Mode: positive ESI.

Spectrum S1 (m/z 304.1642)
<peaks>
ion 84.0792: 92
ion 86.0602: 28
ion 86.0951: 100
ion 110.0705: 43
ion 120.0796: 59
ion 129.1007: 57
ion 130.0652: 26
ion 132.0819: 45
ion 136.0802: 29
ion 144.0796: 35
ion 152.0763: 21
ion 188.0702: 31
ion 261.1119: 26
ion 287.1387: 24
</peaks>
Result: Likely Val-trp, CC(C)C(N)C(=O)NC(Cc1c[nH]c2ccccc12)C(=O)O or a close isomer (C16H21N3O3, [M+H]+). This scan alone may not settle the call. Confidence 0.73. It comes off at 2.2 min.
Possible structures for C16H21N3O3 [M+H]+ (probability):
  Val-trp, CC(C)C(N)C(=O)NC(Cc1c[nH]c2ccccc12)C(=O)O (0.42)
  tryptophylvaline, CC(C)C(NC(=O)C(N)Cc1c[nH]c2ccccc12)C(=O)O (0.13)
  2-(2-aminopentanoylamino)-3-(1H-indol-3-yl)propanoic acid, CCCC(N)C(=O)NC(Cc1c[nH]c2ccccc12)C(=O)O (0.06)
  not listed (0.39)
Annotated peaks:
  287.1387 C16H19N2O3+
  188.0702 C11H10NO2+
  144.0796 C10H10N+
  130.0652 C9H8N+
  110.0705 C5H8N3+
  86.0951 C5H12N+
  86.0602 C4H8NO+
  84.0792 C5H10N+

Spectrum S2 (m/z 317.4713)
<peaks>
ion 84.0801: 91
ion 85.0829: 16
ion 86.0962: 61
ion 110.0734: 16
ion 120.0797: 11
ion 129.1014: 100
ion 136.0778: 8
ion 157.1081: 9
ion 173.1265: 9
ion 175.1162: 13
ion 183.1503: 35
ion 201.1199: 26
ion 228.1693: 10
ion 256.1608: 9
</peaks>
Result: By mass alone: 86.0962 C5H12N+, 84.0801 C5H10N+. Often a marker: 86.0962 (leucine or isoleucine immonium), 84.0801 (lysine or pipecolate immonium); isomers are possible. It comes off at 2.2 min.

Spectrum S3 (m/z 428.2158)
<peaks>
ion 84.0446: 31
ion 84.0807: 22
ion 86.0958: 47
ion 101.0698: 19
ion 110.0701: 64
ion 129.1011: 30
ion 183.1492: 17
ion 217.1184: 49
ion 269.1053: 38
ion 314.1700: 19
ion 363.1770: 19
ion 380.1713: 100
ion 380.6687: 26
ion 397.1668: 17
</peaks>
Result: By mass alone: 101.0698 C4H9N2O+, 86.0958 C5H12N+, 84.0807 C5H10N+, 84.0446 C4H6NO+. Often a marker: 86.0958 (leucine or isoleucine immonium), 84.0807 (lysine or pipecolate immonium), 84.0446 (glutamate or glutamine fragment); isomers are possible. It comes off at 2.3 min.

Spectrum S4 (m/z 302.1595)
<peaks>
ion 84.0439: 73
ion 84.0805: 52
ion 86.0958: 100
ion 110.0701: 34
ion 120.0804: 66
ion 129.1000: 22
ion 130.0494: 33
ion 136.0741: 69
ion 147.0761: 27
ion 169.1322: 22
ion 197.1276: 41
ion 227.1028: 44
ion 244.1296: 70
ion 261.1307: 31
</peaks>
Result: By mass alone: 130.0494 C5H8NO3+, 86.0958 C5H12N+, 84.0805 C5H10N+, 84.0439 C4H6NO+. Often a marker: 86.0958 (leucine or isoleucine immonium), 84.0805 (lysine or pipecolate immonium), 84.0439 (glutamate or glutamine fragment); isomers are possible. It comes off at 2.3 min.

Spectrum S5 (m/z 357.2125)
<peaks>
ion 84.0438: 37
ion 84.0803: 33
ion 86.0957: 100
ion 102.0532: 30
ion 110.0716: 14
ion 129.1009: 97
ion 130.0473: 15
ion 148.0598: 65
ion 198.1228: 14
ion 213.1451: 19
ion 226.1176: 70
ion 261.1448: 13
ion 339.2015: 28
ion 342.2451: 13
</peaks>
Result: Ion C16H29N4O5+, likely [M+H]+ of C16H28N4O5; structure open. Confidence 0.86. It comes off at 2.3 min.
Annotated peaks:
  339.2015 C16H27N4O4+
  226.1176 C10H16N3O3+
  198.1228 C9H16N3O2+
  148.0598 C5H10NO4+
  110.0716 C5H8N3+
  86.0957 C5H12N+
  84.0803 C5H10N+
  84.0438 C4H6NO+

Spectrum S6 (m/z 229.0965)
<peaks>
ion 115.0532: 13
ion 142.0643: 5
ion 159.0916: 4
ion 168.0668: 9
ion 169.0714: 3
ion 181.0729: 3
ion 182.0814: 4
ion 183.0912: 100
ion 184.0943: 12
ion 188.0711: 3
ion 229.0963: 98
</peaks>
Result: Likely CC1=NC(C(=O)O)Cc2c1[nH]c1ccccc21 (C13H12N2O2, [M+H]+). Confidence 0.71. It comes off at 2.3 min.
Possible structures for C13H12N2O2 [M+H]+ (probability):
  CC1=NC(C(=O)O)Cc2c1[nH]c1ccccc21 (0.71)
  not listed (0.29)
Annotated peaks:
  229.0963 precursor
  183.0912 C12H11N2+
  142.0643 C10H8N+
  115.0532 C9H7+

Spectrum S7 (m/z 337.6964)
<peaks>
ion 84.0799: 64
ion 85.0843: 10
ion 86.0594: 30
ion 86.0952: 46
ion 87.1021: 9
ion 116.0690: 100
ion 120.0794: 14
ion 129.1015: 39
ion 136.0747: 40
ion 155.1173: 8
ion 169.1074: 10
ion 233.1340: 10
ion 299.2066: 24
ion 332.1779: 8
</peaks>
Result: By mass alone: 116.0690 C5H10NO2+, 86.0952 C5H12N+, 86.0594 C4H8NO+, 84.0799 C5H10N+. Often a marker: 86.0952 (leucine or isoleucine immonium), 84.0799 (lysine or pipecolate immonium); isomers are possible. It comes off at 2.3 min.

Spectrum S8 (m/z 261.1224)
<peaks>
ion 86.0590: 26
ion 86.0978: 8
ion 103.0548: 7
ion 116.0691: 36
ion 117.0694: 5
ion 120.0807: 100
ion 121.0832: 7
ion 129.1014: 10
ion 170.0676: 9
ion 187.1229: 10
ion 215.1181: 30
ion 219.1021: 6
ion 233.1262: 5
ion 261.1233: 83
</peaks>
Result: Tentatively cyclo(Phe-4-Hyp), O=C1C(Cc2ccccc2)N=C(O)C2CC(O)CN12 (C14H16N2O3, [M+H]+). Confidence 0.55. It comes off at 2.3 min.
Possible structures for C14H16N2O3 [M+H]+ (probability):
  cyclo(Phe-4-Hyp), O=C1C(Cc2ccccc2)N=C(O)C2CC(O)CN12 (0.55)
  cyclo(-L-Phe-D-6-Hyp), O=C1C(Cc2ccccc2)N=C(O)C2(O)CCCN12 (0.10)
  O=C1NC(Cc2ccccc2)C(=O)N2CCC(O)C12 (0.06)
  3S-hydroxylcyclo(S-Pro-S-Phe), O=C1NC(Cc2ccccc2)C(=O)N2C(O)CCC12 (0.04)
  not listed (0.25)
Annotated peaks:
  261.1233 precursor
  233.1262 C13H17N2O2+
  215.1181 C13H15N2O+
  187.1229 C12H15N2+
  117.0694 C9H9+
  116.0691 C5H10NO2+
  103.0548 C8H7+
  86.0590 C4H8NO+

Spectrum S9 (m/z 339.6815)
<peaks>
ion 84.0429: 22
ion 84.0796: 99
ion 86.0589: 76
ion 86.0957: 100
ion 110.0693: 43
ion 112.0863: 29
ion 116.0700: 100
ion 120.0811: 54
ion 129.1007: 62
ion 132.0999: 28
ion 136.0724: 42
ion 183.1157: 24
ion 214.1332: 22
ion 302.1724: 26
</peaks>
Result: By mass alone: 116.0700 C5H10NO2+, 86.0957 C5H12N+, 86.0589 C4H8NO+, 84.0796 C5H10N+. Often a marker: 86.0957 (leucine or isoleucine immonium), 84.0796 (lysine or pipecolate immonium); isomers are possible. It comes off at 2.3 min.

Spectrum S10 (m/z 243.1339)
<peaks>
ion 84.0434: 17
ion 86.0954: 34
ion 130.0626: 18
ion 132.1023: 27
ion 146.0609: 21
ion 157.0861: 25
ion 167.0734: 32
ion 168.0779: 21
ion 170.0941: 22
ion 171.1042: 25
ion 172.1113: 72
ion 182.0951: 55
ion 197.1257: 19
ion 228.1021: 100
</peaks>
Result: Composition C11H19N2O4+; not identified further. This scan alone may not settle the call. It comes off at 2.3 min.

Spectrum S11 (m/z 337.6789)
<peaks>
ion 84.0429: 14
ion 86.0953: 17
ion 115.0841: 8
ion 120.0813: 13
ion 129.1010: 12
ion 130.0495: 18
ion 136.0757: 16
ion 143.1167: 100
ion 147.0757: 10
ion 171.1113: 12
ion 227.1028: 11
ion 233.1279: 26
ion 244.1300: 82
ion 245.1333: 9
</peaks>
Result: By mass alone: 136.0757 C8H10NO+, 130.0495 C5H8NO3+, 86.0953 C5H12N+. Often a marker: 136.0757 (tyrosine immonium), 86.0953 (leucine or isoleucine immonium); isomers are possible. It comes off at 2.3 min.

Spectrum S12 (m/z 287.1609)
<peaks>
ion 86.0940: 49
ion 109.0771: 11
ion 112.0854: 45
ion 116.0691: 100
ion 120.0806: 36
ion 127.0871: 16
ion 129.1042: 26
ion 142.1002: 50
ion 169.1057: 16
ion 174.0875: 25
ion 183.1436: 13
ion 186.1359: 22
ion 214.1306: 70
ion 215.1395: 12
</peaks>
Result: By mass alone: 127.0871 C6H11N2O+. It comes off at 2.3 min.

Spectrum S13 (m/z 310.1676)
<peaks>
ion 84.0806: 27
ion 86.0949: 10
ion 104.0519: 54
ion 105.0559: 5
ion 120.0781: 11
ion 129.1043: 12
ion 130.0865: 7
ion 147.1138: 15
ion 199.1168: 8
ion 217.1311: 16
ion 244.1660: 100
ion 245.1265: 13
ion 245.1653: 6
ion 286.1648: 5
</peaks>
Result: Formula candidates: C13H28NO5S+ (65% of fragment height). By mass alone: 130.0865 C6H12NO2+, 86.0949 C5H12N+, 84.0806 C5H10N+. Often a marker: 84.0806 (lysine or pipecolate immonium); isomers are possible. It comes off at 2.4 min.

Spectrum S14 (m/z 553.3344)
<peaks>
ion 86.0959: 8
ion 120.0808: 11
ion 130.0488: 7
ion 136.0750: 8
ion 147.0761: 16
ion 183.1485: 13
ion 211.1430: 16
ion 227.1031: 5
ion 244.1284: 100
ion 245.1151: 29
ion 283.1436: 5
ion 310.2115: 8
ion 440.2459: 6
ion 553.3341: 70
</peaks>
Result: Tentatively CC(C)CC(N)C(=O)N1CCCC1C(=O)NC(C(=O)N1CCCC1C(=O)NC(CCC(N)=O)C(=O)O)C(C)C or a related isomer (C26H44N6O7, [M+H]+). Confidence 0.58. It comes off at 2.4 min.
Possible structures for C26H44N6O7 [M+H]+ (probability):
  CC(C)CC(N)C(=O)N1CCCC1C(=O)NC(C(=O)N1CCCC1C(=O)NC(CCC(N)=O)C(=O)O)C(C)C (0.58)
  CCC(C)C(N)C(=O)N1CCCC1C(=O)NC(C(=O)N1CCCC1C(=O)NC(CCC(N)=O)C(=O)O)C(C)C (in silico) (0.05)
  not listed (0.37)
Annotated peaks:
  553.3341 precursor
  440.2459 C20H34N5O6+
  310.2115 C16H28N3O3+
  283.1436 C17H19N2O2+
  245.1151 C15H17O3+
  244.1284 C10H18N3O4+
  211.1430 C11H19N2O2+
  183.1485 C10H19N2O+
  147.0761 C5H11N2O3+
  136.0750 C8H10NO+
  130.0488 C5H8NO3+
  86.0959 C5H12N+

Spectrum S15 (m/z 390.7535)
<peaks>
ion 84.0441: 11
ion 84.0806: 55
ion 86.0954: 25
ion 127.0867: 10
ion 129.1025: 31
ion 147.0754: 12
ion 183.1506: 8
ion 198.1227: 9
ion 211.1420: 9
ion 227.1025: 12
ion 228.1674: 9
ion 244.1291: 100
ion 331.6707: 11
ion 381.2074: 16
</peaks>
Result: By mass alone: 127.0867 C6H11N2O+, 86.0954 C5H12N+, 84.0806 C5H10N+, 84.0441 C4H6NO+. Often a marker: 86.0954 (leucine or isoleucine immonium), 84.0806 (lysine or pipecolate immonium); isomers are possible. It comes off at 2.4 min.

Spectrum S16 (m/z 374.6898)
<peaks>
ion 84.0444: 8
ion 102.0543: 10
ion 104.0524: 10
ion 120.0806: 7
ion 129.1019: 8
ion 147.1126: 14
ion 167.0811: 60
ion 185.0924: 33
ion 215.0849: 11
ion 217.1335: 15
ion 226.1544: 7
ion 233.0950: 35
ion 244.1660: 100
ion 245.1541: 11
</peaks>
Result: By mass alone: 102.0543 C4H8NO2+, 84.0444 C4H6NO+. It comes off at 2.4 min.

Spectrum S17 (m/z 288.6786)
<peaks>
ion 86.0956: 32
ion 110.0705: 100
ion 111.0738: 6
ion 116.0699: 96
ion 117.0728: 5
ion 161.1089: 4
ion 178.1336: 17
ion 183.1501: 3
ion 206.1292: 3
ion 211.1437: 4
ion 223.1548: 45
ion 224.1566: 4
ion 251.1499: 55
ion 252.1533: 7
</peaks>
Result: By mass alone: 86.0956 C5H12N+. Often a marker: 86.0956 (leucine or isoleucine immonium); isomers are possible. It comes off at 2.5 min.

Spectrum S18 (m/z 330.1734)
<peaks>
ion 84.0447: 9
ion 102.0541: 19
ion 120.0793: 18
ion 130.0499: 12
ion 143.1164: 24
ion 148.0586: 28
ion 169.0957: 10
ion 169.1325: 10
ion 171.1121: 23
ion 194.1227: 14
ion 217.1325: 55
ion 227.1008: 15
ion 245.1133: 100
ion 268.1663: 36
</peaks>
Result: By mass alone: 130.0499 C5H8NO3+, 102.0541 C4H8NO2+, 84.0447 C4H6NO+. It comes off at 2.5 min.

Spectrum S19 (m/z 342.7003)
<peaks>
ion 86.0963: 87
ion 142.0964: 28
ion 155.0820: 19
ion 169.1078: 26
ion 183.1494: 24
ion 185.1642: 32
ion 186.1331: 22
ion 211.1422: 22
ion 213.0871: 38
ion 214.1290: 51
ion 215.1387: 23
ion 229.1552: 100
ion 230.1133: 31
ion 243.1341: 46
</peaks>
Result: By mass alone: 86.0963 C5H12N+. Often a marker: 86.0963 (leucine or isoleucine immonium); isomers are possible. It comes off at 2.5 min.

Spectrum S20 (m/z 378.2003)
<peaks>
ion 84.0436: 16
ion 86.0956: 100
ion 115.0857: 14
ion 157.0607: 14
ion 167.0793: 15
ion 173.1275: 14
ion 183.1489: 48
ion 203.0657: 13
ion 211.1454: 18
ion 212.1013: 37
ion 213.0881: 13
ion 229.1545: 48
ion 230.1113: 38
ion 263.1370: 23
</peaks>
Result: Tentative composition C19H28N3O5+. This spectrum alone may not be enough to confirm it. Confidence 0.51. It comes off at 2.5 min.
Possible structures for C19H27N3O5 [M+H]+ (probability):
  Tyr-Pro-Val, CC(C)C(NC(=O)C1CCCN1C(=O)C(N)Cc1ccc(O)cc1)C(=O)O (0.33)
  not listed (0.67)
Annotated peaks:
  263.1370 C14H19N2O3+
  230.1113 C9H16N3O4+
  229.1545 C11H21N2O3+
  212.1013 C9H14N3O3+
  211.1454 C16H19+
  203.0657 C7H11N2O5+
  183.1489 C10H19N2O+
  173.1275 C8H17N2O2+
  167.0793 C8H11N2O2+
  157.0607 C6H9N2O3+
  115.0857 C5H11N2O+
  86.0956 C5H12N+
  84.0436 C4H6NO+

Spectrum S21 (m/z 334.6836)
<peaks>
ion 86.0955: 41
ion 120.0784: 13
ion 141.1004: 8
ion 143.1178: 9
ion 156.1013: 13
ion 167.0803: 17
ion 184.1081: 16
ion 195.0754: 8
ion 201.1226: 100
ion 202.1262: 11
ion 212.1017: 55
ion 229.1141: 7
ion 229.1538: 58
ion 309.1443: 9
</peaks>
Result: By mass alone: 86.0955 C5H12N+. Often a marker: 86.0955 (leucine or isoleucine immonium); isomers are possible. It comes off at 2.5 min.

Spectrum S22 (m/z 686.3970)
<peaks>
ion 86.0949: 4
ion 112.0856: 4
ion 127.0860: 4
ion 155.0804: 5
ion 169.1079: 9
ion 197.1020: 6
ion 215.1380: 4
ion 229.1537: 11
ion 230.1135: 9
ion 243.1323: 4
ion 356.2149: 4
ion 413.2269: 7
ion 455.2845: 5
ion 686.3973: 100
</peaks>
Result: Tentatively CCC(C)C(NC(=O)C1CCCN1C(=O)C(Cc1ccccc1)NC(=O)C1CCCN1C(=O)CNC(=O)C(N)CCCNC(=N)N)C(=O)O or a related isomer (C33H51N9O7, [M+H]+). Confidence 0.67. It comes off at 2.5 min.
Possible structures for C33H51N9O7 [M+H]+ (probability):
  CCC(C)C(NC(=O)C1CCCN1C(=O)C(Cc1ccccc1)NC(=O)C1CCCN1C(=O)CNC(=O)C(N)CCCNC(=N)N)C(=O)O (0.67)
  not listed (0.33)
Annotated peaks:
  686.3973 precursor
  229.1537 C11H21N2O3+
  215.1380 C10H19N2O3+
  169.1079 C7H13N4O+
  155.0804 C7H11N2O2+
  127.0860 C6H11N2O+
  112.0856 C5H10N3+
  86.0949 C5H12N+

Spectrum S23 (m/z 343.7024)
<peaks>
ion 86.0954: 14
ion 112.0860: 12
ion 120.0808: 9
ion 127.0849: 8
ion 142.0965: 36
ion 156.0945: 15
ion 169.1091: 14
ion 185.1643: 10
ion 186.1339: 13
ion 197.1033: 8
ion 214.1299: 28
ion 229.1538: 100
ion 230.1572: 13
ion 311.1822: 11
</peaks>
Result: By mass alone: 86.0954 C5H12N+. It comes off at 2.6 min.

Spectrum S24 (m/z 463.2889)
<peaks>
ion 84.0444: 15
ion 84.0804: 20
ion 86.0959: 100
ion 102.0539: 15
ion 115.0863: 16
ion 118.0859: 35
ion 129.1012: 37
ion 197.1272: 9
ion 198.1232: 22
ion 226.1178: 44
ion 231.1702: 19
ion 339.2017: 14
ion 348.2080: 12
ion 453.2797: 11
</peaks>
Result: By mass alone: 118.0859 C5H12NO2+, 115.0863 C5H11N2O+, 102.0539 C4H8NO2+, 86.0959 C5H12N+, 84.0804 C5H10N+, 84.0444 C4H6NO+. Often a marker: 86.0959 (leucine or isoleucine immonium), 84.0804 (lysine or pipecolate immonium); isomers are possible. It comes off at 2.6 min.

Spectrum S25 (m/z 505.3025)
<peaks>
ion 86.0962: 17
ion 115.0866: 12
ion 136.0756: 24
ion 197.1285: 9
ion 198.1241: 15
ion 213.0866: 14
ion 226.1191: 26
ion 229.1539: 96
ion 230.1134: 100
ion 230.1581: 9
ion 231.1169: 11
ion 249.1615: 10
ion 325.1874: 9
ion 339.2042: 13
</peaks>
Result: Tentative composition C26H41N4O6+. Confidence 0.56. It comes off at 2.6 min.
Annotated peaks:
  339.2042 C21H27N2O2+
  249.1615 C19H21+
  229.1539 C11H21N2O3+
  213.0866 C9H13N2O4+
  197.1285 C10H17N2O2+
  136.0756 C8H10NO+
  115.0866 C5H11N2O+
  86.0962 C5H12N+

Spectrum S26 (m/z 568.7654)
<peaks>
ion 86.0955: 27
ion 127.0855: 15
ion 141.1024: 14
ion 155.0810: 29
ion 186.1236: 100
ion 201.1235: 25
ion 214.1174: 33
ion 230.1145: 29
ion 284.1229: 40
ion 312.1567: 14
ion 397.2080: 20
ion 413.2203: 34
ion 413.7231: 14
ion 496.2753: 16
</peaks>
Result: By mass alone: 141.1024 C7H13N2O+, 86.0955 C5H12N+. Often a marker: 86.0955 (leucine or isoleucine immonium); isomers are possible. It comes off at 2.6 min.

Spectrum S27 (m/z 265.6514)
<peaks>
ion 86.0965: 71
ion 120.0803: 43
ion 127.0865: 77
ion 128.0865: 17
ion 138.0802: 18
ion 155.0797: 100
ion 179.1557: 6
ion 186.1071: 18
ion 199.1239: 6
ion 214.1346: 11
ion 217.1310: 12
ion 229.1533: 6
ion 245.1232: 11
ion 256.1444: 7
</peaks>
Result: Not annotated. It comes off at 2.7 min.

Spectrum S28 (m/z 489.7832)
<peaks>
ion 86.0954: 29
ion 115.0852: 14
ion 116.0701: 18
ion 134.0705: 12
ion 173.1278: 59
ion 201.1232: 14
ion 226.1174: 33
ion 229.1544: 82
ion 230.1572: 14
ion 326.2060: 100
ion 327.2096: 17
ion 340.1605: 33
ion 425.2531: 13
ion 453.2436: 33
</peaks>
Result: By mass alone: 116.0701 C5H10NO2+, 115.0852 C5H11N2O+, 86.0954 C5H12N+. Often a marker: 86.0954 (leucine or isoleucine immonium); isomers are possible. It comes off at 2.7 min.

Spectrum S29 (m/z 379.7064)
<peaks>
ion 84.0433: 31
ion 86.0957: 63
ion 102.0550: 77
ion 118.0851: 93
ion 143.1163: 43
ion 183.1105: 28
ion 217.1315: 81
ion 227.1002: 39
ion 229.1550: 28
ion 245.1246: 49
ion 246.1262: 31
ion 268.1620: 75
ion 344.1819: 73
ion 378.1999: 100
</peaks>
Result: By mass alone: 118.0851 C5H12NO2+, 102.0550 C4H8NO2+, 86.0957 C5H12N+. Often a marker: 86.0957 (leucine or isoleucine immonium); isomers are possible. It comes off at 2.7 min.

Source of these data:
Species named by the depositors: Homo sapiens
MS platform: maXis
This injection: setting: aerobic; method: C18 reverse phase, positive ESI, maXis Impact HD; medium: reinforced clostridial medium; material: culture supernatant; extract: SPE, 100% methanol elution
Data set: HMP cultures full set
